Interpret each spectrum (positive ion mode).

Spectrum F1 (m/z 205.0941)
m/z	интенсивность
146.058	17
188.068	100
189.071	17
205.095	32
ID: Likely formula C11H12N2O2 ([M+H]+, ion C11H13N2O2+). Eluted at 80 s.
Peak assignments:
m/z 146.058 C9H8NO+ (C2H5NO lost)
m/z 188.068 C11H10NO2+ (NH3 lost)
m/z 205.095 precursor
Ranked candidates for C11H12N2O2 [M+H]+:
2-(1H-indol-3-ylmethylamino)acetic acid, O=C(O)CNCc1c[nH]c2ccccc12, p=0.13
Tryptophan, NC(Cc1c[nH]c2ccccc12)C(=O)O, p=0.05
other, p=0.82

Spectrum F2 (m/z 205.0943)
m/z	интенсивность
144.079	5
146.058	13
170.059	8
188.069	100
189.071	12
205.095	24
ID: [M+H]+ of C11H12N2O2, probably Tryptophan, NC(Cc1c[nH]c2ccccc12)C(=O)O. Class: Indoles and derivatives. Eluted at 83 s.
Peak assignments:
m/z 144.079 C10H10N+ (CH3NO2 lost)
m/z 146.058 C9H8NO+ (C2H5NO lost)
m/z 170.059 C11H8NO+ (H2O + NH3 lost)
m/z 188.069 C11H10NO2+ (NH3 lost)
m/z 205.095 precursor
Ranked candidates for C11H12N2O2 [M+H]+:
Tryptophan, NC(Cc1c[nH]c2ccccc12)C(=O)O, p=0.83
other, p=0.17

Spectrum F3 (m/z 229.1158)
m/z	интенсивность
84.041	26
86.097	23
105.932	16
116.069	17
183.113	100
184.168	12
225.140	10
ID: Likely formula C10H16N2O4 ([M+H]+, ion C10H17N2O4+). This scan alone may not settle the call. Eluted at 85 s.
Peak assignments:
m/z 86.097 C5H12N+ (C5H5NO4 lost)
m/z 116.069 C5H10NO2+ (C5H7NO2 lost)
m/z 183.113 C9H15N2O2+ (CH2O2 lost)
Ranked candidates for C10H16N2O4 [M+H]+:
Pyroglutamylvaline, CC(C)C(NC(=O)C1CCC(=O)N1)C(=O)O, p=0.44
3-(3,6-dioxo-5-propan-2-ylpiperazin-2-yl)propanoic acid, CC(C)C1NC(=O)C(CCC(=O)O)NC1=O, p=0.03
other, p=0.53

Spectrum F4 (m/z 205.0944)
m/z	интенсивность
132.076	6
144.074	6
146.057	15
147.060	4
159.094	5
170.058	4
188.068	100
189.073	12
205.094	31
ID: [M+H]+ of C11H12N2O2, probably Tryptophan, NC(Cc1c[nH]c2ccccc12)C(=O)O. This scan alone may not settle the call. Eluted at 86 s.
Peak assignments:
m/z 170.058 C11H8NO+ (H2O + NH3 lost)
m/z 188.068 C11H10NO2+ (NH3 lost)
m/z 205.094 precursor
Ranked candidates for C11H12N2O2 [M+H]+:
Tryptophan, NC(Cc1c[nH]c2ccccc12)C(=O)O, p=0.82
other, p=0.18

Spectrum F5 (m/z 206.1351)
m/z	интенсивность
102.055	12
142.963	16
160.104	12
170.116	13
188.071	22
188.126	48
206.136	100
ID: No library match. No formula scored well. Mass differences fit H2O to 188.126, 2 H2O to 170.116. Eluted at 96 s.

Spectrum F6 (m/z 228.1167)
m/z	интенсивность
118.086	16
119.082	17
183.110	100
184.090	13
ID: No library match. Candidate ion formulas, none certain: C10H18N3OS+, score 0.15. Eluted at 96 s.

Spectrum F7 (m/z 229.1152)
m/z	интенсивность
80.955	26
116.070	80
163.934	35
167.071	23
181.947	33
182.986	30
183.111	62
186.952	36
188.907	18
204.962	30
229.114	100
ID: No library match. No formula scored well. Mass differences fit CH2O2 to 183.111. Fragments with one fitting formula: 116.070 C5H10NO2+. Eluted at 98 s.

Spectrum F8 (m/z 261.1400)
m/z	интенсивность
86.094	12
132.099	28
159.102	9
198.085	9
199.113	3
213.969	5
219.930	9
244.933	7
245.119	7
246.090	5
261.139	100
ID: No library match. No formula scored well. Mass differences fit C5H7NO3 to 132.099. Fragments with one fitting formula: 86.094 C5H12N+. Eluted at 103 s.

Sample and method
Sample origin: Homo sapiens
MS platform: maXis
Preparation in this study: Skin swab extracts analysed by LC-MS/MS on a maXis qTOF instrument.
Study design: Skin swab extracts from human subjects, including lesions, were analysed by LC-MS/MS for untargeted metabolomics. Swabs were arranged on two plates, with blanks, pooled QCs, saline and lotion controls.
Material: skin swab extract
Project: skin swabs
Repository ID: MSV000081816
